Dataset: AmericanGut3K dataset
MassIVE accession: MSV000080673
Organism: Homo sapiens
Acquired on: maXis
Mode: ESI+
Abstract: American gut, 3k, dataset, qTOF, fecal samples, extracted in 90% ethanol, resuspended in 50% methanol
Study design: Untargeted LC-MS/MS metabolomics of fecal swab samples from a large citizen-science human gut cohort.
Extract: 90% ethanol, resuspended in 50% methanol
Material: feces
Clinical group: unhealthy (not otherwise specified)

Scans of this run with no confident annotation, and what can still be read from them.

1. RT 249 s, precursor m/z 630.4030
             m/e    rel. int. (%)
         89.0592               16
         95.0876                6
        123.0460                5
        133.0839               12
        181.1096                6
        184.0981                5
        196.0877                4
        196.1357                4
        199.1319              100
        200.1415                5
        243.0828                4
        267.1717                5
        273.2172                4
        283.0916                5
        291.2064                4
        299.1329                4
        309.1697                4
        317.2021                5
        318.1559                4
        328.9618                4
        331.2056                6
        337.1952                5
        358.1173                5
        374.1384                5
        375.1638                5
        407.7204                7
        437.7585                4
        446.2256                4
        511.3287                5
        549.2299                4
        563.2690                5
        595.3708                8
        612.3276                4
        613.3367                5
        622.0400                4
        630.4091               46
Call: Likely formula C29H56O13 ([M+NH4]+, ion C29H60NO13+). A better scan would help confirm this. Estimated probability 0.76.
Peak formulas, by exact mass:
- 630.4091: C29H60NO13+ (precursor)
- 595.3708: C29H55O12+
- 511.3287: C28H47O8+
- 337.1952: C26H25+
- 331.2056: C24H27O+
- 318.1559: C14H24NO7+
- 199.1319: C11H19O3+
- 89.0592: C4H9O2+

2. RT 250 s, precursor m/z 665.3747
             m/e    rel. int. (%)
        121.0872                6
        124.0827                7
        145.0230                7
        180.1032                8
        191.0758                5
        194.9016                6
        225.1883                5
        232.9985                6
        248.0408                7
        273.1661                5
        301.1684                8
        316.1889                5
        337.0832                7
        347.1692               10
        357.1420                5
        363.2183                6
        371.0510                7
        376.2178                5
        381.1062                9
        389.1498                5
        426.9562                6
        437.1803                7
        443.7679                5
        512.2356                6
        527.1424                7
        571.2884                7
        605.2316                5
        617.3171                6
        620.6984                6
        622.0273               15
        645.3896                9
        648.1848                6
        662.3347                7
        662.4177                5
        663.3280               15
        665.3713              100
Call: Best ion formula, uncertain: C32H57O14+. A better scan would help confirm this.

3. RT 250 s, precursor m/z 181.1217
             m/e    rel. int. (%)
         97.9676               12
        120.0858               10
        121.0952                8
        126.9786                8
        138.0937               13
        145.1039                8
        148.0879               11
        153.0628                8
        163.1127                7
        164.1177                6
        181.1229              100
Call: Likely formula C11H16O2 ([M+H]+, ion C11H17O2+).

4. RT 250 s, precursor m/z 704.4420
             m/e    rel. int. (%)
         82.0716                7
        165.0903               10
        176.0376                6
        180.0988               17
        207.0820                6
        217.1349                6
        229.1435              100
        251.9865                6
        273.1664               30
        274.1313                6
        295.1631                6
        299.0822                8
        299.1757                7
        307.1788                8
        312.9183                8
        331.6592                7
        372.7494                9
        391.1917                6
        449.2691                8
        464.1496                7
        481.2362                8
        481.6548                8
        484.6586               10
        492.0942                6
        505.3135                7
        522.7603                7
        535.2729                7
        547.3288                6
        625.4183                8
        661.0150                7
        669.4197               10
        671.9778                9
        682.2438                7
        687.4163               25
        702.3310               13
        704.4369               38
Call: Likely formula C32H62O15 ([M+NH4]+, ion C32H66NO15+). A better scan would help confirm this. Estimated probability 0.87.
Chance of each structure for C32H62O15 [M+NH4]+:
- O=C(O)CCCCCCCCC(=O)OCCOCCOCCOCCOCCOCCOCCOCCOCCOCCOCCO (in silico) (0.10)
- O=C(CCCCCCCCC(=O)OCCOCCOCCOCCOCCOCCO)OCCOCCOCCOCCOCCO (in silico) (0.03)
- other (0.87)
Peak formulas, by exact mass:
- 704.4369: C32H66NO15+ (precursor)
- 687.4163: C32H63O15+
- 625.4183: C31H61O12+
- 547.3288: C24H51O13+
- 229.1435: C12H21O4+
- 165.0903: C10H13O2+

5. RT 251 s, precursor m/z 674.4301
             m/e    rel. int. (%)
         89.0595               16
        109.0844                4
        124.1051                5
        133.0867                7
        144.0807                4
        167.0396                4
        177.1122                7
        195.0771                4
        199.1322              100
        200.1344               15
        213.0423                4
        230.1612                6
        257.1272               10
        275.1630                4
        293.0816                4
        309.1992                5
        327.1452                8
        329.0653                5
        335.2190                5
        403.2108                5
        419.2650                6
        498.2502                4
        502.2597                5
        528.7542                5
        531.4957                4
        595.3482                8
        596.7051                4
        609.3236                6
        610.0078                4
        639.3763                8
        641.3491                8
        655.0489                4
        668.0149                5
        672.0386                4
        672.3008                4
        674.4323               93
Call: Likely formula C31H60O14 ([M+NH4]+, ion C31H64NO14+). A better scan would help confirm this. Estimated probability 0.71.
Peak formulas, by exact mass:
- 674.4323: C31H64NO14+ (precursor)
- 335.2190: C20H31O4+
- 293.0816: C18H13O4+
- 199.1322: C11H19O3+
- 177.1122: C8H17O4+
- 133.0867: C6H13O3+
- 89.0595: C4H9O2+

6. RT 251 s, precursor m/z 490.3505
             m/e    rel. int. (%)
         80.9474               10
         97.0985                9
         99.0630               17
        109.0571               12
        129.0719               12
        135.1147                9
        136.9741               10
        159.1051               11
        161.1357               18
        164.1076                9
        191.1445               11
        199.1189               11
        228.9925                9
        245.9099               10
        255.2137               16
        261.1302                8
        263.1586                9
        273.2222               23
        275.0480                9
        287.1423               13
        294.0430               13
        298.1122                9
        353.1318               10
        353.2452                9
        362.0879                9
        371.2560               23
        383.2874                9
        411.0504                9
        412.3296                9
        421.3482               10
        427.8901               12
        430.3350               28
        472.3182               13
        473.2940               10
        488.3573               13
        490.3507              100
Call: The ion is C29H48NO5+. A better scan would help confirm this.

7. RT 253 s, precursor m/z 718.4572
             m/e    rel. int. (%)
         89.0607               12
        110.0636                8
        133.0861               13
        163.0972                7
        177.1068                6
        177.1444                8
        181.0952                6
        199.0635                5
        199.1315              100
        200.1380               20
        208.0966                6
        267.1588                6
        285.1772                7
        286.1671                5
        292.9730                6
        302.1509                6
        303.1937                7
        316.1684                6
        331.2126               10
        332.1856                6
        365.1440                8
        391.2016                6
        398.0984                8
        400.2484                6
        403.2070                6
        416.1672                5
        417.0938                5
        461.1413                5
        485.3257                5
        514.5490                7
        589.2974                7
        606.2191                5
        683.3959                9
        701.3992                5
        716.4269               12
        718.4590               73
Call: Best ion formula, uncertain: C33H68NO15+. A better scan would help confirm this. Estimated probability 0.81.
Peak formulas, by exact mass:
- 718.4590: C33H68NO15+ (precursor)
- 365.1440: C15H25O10+
- 332.1856: C19H26NO4+
- 331.2126: C17H31O6+
- 316.1684: C22H22NO+
- 303.1937: C19H27O3+
- 267.1588: C15H23O4+
- 208.0966: C11H14NO3+
- 199.1315: C11H19O3+
- 133.0861: C6H13O3+

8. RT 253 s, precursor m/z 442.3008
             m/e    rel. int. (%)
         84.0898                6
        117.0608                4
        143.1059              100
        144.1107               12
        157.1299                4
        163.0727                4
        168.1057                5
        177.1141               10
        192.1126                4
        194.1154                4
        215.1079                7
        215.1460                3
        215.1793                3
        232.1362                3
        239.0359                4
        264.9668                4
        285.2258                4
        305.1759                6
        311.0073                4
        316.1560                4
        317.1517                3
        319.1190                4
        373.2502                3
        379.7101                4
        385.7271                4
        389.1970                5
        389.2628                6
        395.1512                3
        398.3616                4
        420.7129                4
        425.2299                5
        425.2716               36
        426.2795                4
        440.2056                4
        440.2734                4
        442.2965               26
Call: Likely CCCCCC(=O)OCCOCCOCCOCCOCCOCCOCCO (C20H40O9, [M+NH4]+). Class: Fatty Acyls. A better scan would help confirm this. Estimated probability 0.70.
Chance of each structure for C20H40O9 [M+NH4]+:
- CCCCCC(=O)OCCOCCOCCOCCOCCOCCOCCO (0.70)
- other (0.30)
Peak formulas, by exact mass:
- 442.2965: C20H44NO9+ (precursor)
- 425.2716: C20H41O9+
- 143.1059: C8H15O2+

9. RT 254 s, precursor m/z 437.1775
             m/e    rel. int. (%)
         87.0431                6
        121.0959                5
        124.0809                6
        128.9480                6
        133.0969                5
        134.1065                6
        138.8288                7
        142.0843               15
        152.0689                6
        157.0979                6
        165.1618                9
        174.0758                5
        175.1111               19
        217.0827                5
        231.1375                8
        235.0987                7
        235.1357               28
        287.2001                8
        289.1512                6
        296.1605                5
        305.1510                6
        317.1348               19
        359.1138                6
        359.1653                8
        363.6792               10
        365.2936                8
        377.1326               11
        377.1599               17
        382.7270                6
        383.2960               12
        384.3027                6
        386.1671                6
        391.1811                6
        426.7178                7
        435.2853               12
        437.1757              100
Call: Best ion formula, uncertain: C20H30NaO9+.

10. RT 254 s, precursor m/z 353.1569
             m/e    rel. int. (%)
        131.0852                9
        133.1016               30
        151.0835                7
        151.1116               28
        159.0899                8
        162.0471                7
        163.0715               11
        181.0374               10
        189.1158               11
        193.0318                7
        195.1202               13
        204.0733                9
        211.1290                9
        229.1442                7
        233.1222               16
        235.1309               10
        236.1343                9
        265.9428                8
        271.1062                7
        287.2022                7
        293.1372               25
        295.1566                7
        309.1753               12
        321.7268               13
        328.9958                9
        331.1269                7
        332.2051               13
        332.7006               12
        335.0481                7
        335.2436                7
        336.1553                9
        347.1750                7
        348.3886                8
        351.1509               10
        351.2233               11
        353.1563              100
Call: Best ion formula, uncertain: C16H26NaO7+.

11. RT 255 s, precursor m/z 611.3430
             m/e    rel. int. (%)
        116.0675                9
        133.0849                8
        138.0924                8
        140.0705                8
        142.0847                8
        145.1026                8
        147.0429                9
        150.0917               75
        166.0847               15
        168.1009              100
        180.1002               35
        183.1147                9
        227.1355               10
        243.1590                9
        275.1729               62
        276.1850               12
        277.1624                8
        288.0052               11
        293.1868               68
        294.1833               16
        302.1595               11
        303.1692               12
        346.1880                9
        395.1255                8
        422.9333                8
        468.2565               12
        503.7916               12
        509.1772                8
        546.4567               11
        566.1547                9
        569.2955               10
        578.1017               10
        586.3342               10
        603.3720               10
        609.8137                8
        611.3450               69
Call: Likely formula C33H46N4O7 ([M+H]+, ion C33H47N4O7+). Class: Tetrapyrroles and derivatives. A better scan would help confirm this. Estimated probability 0.78.
Peak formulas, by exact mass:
- 611.3450: C33H47N4O7+ (precursor)
- 569.2955: C30H41N4O7+
- 468.2565: C22H36N4O7+•
- 395.1255: C21H19N2O6+
- 303.1692: C17H23N2O3+
- 302.1595: C14H24NO6+
- 293.1868: C16H25N2O3+
- 276.1850: C21H24+•
- 227.1355: C6H19N4O5+
- 180.1002: C8H12N4O+•
- 168.1009: C9H14NO2+
- 166.0847: C7H10N4O+•
- 150.0917: C9H12NO+
- 147.0429: C9H7O2+
- 140.0705: C7H10NO2+

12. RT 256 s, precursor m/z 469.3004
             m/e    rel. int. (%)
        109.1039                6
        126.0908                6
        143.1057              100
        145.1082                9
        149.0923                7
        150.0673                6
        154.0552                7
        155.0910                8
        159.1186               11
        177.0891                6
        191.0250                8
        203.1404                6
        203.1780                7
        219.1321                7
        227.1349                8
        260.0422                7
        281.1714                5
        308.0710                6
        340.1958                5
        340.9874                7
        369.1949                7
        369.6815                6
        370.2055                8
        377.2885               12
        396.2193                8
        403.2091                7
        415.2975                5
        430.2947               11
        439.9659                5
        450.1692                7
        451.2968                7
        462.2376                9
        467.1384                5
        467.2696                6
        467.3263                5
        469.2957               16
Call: The ion is C22H45O10+. A better scan would help confirm this. Estimated probability 0.90.
Peak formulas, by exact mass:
- 469.2957: C22H45O10+ (precursor)
- 377.2885: C20H41O6+
- 203.1780: C15H23+
- 143.1057: C8H15O2+

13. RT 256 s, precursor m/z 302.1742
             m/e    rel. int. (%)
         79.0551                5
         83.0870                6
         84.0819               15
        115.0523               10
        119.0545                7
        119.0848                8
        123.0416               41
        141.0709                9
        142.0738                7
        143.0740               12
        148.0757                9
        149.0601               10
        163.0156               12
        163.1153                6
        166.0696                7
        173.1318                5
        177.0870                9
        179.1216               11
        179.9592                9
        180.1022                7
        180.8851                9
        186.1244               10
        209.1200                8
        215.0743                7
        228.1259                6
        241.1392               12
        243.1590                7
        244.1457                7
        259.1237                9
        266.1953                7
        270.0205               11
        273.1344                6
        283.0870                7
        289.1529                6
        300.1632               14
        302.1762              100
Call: Best ion formula, uncertain: C18H24NO3+. A better scan would help confirm this.

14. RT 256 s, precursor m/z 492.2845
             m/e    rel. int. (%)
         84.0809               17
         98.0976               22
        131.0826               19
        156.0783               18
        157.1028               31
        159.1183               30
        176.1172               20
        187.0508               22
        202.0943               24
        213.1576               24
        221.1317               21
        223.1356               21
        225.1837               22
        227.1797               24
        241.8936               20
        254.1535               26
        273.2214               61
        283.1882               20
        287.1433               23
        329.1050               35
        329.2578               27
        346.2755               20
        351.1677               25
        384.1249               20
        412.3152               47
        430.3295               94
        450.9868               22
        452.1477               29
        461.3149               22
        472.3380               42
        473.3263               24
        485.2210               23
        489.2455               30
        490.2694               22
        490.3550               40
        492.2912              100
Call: Mass differences fit HPO3 to 412.3152. Low-mass fragments fit 84.0809 C5H10N+. Commonly read as 84.0809 (lysine or pipecolate immonium), though other structures fit.

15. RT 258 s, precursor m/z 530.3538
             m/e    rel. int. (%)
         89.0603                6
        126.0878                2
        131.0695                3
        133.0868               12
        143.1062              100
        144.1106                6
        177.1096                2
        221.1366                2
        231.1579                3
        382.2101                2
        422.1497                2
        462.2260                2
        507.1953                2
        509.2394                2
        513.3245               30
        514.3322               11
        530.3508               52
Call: Likely CCCCCC(=O)OCCOCCOCCOCCOCCOCCOCCOCCOCCO (C24H48O11, [M+NH4]+). Class: Fatty Acyls. Estimated probability 0.70.
Chance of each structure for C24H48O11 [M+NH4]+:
- CCCCCC(=O)OCCOCCOCCOCCOCCOCCOCCOCCOCCO (0.70)
- other (0.30)
Peak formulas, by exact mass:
- 530.3508: C24H52NO11+ (precursor)
- 513.3245: C24H49O11+
- 143.1062: C8H15O2+
- 89.0603: C4H9O2+

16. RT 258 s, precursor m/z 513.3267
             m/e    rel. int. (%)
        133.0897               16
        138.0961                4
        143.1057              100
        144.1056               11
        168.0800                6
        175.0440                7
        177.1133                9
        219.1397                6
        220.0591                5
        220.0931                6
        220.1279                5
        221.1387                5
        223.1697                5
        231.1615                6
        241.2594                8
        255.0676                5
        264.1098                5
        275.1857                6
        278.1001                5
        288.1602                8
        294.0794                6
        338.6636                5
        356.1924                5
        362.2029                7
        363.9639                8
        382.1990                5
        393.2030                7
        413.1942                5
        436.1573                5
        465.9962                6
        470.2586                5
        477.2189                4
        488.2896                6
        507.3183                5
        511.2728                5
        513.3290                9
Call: Best ion formula, uncertain: C24H49O11+. Estimated probability 0.80.
Chance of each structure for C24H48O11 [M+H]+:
- CCC(C)(C)C(=O)OCCOCCOCCOCCOCCOCCOCCOCCOCCO (0.14)
- CCCCCC(=O)OCCOCCOCCOCCOCCOCCOCCOCCOCCO (0.04)
- O=CCCOCCCCCOCCOCCOCCOCCOCCOCCOCCOCCO (0.03)
- other (0.79)
Peak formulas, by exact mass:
- 513.3290: C24H49O11+ (precursor)
- 275.1857: C14H27O5+
- 223.1697: C14H23O2+
- 221.1387: C10H21O5+
- 143.1057: C8H15O2+
